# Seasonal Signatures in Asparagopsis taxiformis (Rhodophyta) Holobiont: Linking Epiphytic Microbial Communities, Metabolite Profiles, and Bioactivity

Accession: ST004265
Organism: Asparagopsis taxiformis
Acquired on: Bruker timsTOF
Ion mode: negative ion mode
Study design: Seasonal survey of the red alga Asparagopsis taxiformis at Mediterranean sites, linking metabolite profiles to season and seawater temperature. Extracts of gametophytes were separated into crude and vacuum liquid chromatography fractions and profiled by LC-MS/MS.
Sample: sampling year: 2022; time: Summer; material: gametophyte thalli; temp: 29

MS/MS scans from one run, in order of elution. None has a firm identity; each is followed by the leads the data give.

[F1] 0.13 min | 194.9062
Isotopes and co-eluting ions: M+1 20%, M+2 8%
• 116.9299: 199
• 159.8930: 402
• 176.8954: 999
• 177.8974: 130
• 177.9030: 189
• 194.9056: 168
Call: Likely inorganic or metal-containing ion.

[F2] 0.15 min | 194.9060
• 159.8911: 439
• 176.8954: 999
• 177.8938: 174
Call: Likely inorganic or metal-containing ion.

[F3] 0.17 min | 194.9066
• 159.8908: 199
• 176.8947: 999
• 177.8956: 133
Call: Likely inorganic or metal-containing ion.

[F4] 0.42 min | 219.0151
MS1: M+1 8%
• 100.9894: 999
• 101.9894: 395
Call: Ion formula probably C7H7O8-. A better scan would help confirm this.

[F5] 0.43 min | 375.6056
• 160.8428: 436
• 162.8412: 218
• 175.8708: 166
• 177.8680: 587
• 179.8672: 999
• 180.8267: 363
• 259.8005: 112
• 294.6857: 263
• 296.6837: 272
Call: Likely inorganic or metal-containing ion.

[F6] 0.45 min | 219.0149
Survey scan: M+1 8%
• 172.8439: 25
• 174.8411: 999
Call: Ion formula probably C7H7O8-. Much of the strong signal is not assigned to this ion.

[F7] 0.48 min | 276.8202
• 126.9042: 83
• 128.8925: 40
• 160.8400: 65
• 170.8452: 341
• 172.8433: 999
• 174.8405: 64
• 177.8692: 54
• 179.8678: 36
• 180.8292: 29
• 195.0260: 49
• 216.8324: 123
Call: Likely inorganic or metal-containing ion.

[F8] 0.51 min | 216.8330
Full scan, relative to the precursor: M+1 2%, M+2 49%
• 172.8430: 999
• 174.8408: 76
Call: Ion formula probably C2HBr2O2-. What was isolated is the M+2 isotope of that ion.

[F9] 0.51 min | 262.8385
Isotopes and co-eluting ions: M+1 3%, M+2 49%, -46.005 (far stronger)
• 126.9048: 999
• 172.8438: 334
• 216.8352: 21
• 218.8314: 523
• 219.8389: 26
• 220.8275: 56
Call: Likely inorganic or metal-containing ion.

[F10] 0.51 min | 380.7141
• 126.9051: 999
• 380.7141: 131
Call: Likely inorganic or metal-containing ion. A better scan would help confirm this.

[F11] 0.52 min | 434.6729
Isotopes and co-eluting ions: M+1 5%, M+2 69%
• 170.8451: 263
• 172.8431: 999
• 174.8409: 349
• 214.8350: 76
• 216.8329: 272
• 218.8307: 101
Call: Likely inorganic or metal-containing ion.

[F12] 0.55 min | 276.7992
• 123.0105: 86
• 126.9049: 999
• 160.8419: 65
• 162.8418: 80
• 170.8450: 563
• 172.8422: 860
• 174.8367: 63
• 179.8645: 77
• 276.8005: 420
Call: Likely inorganic or metal-containing ion. A better scan would help confirm this.

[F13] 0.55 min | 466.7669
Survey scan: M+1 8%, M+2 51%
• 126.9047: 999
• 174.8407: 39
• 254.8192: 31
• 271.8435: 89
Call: Likely inorganic or metal-containing ion.

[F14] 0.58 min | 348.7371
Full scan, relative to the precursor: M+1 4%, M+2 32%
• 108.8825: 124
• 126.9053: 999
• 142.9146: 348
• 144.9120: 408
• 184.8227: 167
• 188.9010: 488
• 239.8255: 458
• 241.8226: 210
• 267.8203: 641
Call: Likely inorganic or metal-containing ion.

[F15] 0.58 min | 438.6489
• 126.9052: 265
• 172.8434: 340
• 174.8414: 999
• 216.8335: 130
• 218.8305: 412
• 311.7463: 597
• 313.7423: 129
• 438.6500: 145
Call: Likely inorganic or metal-containing ion.

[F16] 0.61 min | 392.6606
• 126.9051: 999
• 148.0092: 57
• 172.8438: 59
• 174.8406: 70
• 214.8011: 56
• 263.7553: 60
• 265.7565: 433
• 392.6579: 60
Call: Likely inorganic or metal-containing ion.

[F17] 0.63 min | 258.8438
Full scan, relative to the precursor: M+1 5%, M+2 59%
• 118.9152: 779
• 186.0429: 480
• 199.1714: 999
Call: Likely inorganic or metal-containing ion. A better scan would help confirm this.

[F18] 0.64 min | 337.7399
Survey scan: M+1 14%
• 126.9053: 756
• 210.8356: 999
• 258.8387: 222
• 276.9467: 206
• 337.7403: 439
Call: Likely inorganic or metal-containing ion. A better scan would help confirm this.

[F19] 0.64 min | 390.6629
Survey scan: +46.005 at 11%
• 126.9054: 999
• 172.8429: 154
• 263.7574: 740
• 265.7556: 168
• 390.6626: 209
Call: Likely inorganic or metal-containing ion.

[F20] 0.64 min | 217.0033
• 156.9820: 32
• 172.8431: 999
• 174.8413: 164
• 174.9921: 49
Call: Likely inorganic or metal-containing ion. The spectrum may be mixed.

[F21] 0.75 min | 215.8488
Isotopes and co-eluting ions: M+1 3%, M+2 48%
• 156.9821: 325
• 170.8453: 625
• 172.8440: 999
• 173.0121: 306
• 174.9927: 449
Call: Likely inorganic or metal-containing ion.

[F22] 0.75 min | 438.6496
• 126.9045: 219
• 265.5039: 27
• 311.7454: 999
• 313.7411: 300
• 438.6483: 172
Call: Likely inorganic or metal-containing ion. A better scan would help confirm this.

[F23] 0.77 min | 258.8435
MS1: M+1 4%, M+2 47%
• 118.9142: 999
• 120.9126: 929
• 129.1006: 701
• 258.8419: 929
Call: Likely inorganic or metal-containing ion. A better scan would help confirm this.

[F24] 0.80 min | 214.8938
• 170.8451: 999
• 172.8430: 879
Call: Likely inorganic or metal-containing ion. A better scan would help confirm this.

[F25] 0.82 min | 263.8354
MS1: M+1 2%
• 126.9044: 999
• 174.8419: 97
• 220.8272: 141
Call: Likely inorganic or metal-containing ion. A better scan would help confirm this.

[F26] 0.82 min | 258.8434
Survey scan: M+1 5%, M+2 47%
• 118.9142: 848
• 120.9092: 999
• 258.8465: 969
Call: Likely inorganic or metal-containing ion. A better scan would help confirm this.

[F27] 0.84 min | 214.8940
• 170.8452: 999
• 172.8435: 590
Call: Likely inorganic or metal-containing ion. A better scan would help confirm this.

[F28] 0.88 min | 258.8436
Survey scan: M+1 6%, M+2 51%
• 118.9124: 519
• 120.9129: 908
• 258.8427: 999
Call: Likely inorganic or metal-containing ion. A better scan would help confirm this.

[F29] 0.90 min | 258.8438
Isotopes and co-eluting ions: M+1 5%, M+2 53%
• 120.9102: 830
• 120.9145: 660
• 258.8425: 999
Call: Likely inorganic or metal-containing ion. A better scan would help confirm this.
